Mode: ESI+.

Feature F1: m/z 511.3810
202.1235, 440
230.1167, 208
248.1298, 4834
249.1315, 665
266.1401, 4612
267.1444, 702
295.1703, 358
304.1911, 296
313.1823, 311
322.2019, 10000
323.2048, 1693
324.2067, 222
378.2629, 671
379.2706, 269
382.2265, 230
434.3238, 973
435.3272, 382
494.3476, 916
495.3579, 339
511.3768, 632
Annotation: Ion C28H51N2O6+, likely [M+NH4]+ of C28H47NO6; structure open. Confidence 0.89. Eluted at 599 s.
Peak formulas, by exact mass: 511.3768 C28H51N2O6+ (precursor); 494.3476 C28H48NO6+ (NH3 lost); 434.3238 C26H44NO4+ (C2H7NO2 lost); 378.2629 C22H36NO4+; 322.2019 C18H28NO4+; 266.1401 C14H20NO4+; 202.1235 C13H16NO+

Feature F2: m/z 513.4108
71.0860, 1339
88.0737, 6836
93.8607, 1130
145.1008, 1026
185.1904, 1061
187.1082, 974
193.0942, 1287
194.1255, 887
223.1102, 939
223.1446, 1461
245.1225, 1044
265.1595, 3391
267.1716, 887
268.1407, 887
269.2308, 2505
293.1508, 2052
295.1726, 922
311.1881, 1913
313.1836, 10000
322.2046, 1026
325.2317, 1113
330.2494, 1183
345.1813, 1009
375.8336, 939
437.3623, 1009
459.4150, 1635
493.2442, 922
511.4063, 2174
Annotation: Fragments with one fitting formula: 88.0737 C4H10NO+, 71.0860 C5H11+. No confident formula. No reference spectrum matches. Eluted at 703 s.

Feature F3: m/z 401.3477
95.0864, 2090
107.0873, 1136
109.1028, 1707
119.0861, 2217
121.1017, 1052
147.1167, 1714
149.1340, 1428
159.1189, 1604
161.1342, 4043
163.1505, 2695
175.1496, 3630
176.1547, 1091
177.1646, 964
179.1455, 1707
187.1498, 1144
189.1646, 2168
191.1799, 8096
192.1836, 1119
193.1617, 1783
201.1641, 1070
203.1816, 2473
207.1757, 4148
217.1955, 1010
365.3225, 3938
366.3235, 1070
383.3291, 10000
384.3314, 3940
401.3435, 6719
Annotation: Fragments with one fitting formula: 149.1340 C11H17+, 121.1017 C9H13+, 109.1028 C8H13+, 95.0864 C7H11+. No confident formula. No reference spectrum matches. Eluted at 550 s.

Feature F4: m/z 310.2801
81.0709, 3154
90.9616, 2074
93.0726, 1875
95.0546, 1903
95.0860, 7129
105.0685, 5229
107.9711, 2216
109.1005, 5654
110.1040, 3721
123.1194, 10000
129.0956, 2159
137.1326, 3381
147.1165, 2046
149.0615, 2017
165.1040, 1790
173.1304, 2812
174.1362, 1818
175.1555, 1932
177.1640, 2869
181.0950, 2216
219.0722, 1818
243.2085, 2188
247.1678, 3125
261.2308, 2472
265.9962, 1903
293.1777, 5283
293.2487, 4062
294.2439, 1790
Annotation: Fragments with one fitting formula: 95.0860 C7H11+, 81.0709 C6H9+. No confident formula. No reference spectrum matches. Eluted at 635 s.

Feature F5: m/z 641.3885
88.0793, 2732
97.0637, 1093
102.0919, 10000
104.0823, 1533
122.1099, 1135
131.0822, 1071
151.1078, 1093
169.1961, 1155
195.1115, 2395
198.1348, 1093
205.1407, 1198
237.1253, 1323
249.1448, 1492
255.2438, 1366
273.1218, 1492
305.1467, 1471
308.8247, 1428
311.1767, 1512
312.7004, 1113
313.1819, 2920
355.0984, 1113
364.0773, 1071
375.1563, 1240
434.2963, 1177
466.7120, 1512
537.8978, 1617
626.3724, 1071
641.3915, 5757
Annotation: Fragments with one fitting formula: 169.1961 C12H25+, 104.0823 C3H10N3O+. No confident formula. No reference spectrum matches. Eluted at 616 s.

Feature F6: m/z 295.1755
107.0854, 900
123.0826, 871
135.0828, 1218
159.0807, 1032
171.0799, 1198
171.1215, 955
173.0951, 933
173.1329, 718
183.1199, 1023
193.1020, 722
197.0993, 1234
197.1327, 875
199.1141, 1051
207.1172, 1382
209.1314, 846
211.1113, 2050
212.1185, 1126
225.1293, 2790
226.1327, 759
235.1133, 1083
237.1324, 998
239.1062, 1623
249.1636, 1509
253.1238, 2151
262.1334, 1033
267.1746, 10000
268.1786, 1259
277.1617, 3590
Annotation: Candidate ion formulas, none certain: C17H27O2S+ (score 0.39, explains 64%). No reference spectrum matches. Eluted at 531 s.

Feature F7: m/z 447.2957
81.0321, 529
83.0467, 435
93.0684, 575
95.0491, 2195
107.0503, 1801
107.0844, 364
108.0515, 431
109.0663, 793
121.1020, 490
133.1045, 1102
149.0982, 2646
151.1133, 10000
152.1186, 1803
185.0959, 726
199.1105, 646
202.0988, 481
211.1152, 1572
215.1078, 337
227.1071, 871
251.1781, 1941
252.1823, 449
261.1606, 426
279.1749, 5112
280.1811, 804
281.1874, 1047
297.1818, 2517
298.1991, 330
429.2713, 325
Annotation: Fragments with one fitting formula: 151.1133 C10H15O+, 109.0663 C7H9O+. No confident formula. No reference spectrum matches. Eluted at 565 s.

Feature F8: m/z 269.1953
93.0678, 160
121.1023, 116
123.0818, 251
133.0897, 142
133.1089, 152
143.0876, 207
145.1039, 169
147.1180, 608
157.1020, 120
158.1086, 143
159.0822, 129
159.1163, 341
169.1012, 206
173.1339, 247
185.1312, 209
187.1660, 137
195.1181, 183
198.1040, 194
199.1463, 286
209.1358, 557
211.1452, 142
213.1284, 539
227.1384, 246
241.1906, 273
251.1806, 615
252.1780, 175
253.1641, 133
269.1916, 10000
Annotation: Fragments with one fitting formula: 123.0818 C8H11O+, 121.1023 C9H13+. No confident formula. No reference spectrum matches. Eluted at 556 s.

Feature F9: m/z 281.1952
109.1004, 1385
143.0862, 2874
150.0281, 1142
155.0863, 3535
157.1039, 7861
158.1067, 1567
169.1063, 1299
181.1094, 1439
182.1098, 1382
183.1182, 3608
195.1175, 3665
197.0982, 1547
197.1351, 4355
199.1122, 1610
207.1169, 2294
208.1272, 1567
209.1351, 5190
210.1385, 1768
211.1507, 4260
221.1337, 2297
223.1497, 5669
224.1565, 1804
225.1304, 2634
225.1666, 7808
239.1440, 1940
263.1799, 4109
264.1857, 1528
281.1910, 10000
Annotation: Neutral losses: C4H8 to 225.1304. No confident formula. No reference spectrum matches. Eluted at 583 s.

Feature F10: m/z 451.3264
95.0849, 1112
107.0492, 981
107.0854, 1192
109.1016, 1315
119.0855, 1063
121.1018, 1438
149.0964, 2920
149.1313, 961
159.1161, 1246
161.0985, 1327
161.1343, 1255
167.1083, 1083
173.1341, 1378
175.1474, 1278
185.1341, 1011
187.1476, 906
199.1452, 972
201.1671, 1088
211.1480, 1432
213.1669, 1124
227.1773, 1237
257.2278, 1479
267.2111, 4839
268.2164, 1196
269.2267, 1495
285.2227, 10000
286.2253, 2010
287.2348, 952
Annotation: Fragments with one fitting formula: 121.1018 C9H13+, 109.1016 C8H13+. No confident formula. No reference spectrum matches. Eluted at 738 s.

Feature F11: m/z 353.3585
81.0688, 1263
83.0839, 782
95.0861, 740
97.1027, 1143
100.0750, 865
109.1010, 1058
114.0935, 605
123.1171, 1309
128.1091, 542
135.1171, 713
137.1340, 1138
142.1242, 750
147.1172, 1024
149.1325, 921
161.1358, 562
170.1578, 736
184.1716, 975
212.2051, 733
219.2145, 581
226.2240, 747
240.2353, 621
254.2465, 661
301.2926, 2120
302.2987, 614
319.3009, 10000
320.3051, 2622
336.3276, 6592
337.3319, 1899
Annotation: Fragments with one fitting formula: 142.1242 C8H16NO+, 137.1340 C10H17+, 135.1171 C10H15+, 123.1171 C9H15+, 97.1027 C7H13+, 95.0861 C7H11+, 83.0839 C6H11+. No confident formula. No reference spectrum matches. Eluted at 648 s.

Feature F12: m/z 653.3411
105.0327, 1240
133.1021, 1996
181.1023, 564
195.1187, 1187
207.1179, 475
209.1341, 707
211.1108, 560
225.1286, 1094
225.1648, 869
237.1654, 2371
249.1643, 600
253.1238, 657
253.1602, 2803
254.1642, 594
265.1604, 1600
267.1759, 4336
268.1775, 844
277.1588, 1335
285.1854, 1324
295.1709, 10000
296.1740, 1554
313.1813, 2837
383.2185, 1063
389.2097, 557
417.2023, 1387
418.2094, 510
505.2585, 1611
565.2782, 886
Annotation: Ion C37H49O10+, likely [M+H]+ of C37H48O10; structure open. Confidence 0.88. Eluted at 514 s.
Peak formulas, by exact mass: 565.2782 C33H41O8+ (C4H8O2 lost); 505.2585 C31H37O6+; 417.2023 C27H29O4+; 389.2097 C26H29O3+; 383.2185 C24H31O4+; 313.1813 C20H25O3+; 295.1709 C20H23O2+; 285.1854 C19H25O2+; 277.1588 C20H21O+; 267.1759 C19H23O+; 265.1604 C19H21O+; 253.1602 C18H21O+; 253.1238 C17H17O2+; 249.1643 C19H21+; 237.1654 C18H21+; 225.1648 C17H21+; 225.1286 C16H17O+; 211.1108 C15H15O+; 209.1341 C16H17+; 207.1179 C16H15+; 195.1187 C15H15+; 181.1023 C14H13+; 133.1021 C10H13+; 105.0327 C7H5O+

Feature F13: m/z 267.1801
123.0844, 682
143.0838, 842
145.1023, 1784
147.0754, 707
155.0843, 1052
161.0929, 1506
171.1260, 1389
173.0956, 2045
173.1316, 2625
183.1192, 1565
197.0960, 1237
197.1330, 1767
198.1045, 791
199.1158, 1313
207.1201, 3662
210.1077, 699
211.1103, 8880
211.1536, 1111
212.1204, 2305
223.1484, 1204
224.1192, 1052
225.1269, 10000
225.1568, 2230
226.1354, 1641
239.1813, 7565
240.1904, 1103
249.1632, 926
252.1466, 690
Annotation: Neutral losses: C5H8 to 199.1158. No confident formula. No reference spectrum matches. Eluted at 533 s.

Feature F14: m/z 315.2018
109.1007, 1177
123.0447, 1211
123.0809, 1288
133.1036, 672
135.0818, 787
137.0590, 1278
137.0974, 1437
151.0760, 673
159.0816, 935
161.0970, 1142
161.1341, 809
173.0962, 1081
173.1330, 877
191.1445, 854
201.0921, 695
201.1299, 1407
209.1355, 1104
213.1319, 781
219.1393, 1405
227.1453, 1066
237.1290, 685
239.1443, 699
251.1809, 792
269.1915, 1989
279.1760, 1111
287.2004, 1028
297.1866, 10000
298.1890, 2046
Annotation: Fragments with one fitting formula: 137.0974 C9H13O+. No confident formula. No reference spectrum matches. Eluted at 553 s.

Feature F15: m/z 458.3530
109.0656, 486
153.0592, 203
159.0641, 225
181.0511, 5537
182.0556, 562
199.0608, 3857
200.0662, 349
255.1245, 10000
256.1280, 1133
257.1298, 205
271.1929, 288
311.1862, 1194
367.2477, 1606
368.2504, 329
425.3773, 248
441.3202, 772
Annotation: No confident formula. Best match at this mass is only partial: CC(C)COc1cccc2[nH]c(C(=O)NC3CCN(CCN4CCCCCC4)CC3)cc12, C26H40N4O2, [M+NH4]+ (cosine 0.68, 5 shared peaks). Eluted at 720 s.

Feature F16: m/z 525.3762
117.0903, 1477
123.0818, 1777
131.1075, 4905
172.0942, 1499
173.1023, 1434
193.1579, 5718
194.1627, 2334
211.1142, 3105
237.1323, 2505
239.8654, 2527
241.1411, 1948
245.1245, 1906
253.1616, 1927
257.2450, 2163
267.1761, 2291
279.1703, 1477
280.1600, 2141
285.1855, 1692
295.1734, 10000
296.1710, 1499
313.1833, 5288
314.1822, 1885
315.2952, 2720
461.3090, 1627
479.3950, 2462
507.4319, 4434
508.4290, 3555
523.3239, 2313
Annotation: Fragments with one fitting formula: 123.0818 C8H11O+. No confident formula. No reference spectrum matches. Eluted at 618 s.

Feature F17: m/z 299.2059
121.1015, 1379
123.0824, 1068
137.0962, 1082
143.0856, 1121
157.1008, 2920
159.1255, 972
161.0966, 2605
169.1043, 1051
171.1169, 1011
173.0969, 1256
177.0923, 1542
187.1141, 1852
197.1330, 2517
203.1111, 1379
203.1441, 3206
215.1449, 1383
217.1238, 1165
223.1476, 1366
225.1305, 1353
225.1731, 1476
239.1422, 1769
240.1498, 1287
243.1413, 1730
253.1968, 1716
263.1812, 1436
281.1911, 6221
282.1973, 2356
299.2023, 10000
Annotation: Neutral losses: C4H8 to 243.1413. Fragments with one fitting formula: 121.1015 C9H13+. No confident formula. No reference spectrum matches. Eluted at 585 s.

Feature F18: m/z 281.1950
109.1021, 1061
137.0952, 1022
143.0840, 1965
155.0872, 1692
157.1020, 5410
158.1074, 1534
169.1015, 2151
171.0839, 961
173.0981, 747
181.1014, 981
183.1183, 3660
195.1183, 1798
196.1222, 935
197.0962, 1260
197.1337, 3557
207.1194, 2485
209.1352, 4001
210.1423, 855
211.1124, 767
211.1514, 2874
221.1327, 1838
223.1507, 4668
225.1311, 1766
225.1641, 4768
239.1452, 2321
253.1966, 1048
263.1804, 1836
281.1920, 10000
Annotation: Neutral losses: C4H8 to 225.1311. Fragments with one fitting formula: 109.1021 C8H13+. No confident formula. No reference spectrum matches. Eluted at 633 s.

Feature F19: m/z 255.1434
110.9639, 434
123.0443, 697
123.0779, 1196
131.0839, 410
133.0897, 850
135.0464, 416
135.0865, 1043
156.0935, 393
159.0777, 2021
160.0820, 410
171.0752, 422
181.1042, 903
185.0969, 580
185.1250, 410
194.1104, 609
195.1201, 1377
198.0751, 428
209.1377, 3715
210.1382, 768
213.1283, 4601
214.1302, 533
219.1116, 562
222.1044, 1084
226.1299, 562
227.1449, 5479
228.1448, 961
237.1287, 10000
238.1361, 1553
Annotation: Neutral losses: CH2O2 to 209.1377, C2H4O2 to 195.1201. Candidate ion formulas, none certain: C14H23O2S+ (score 0.11, explains 66%). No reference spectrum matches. Eluted at 536 s.

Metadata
Species: Euphorbia myrsinites
Instrument: Maxis II q-TOF
Preparation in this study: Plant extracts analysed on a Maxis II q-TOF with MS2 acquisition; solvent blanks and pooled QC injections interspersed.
Material: stem
Study: Various plant parts
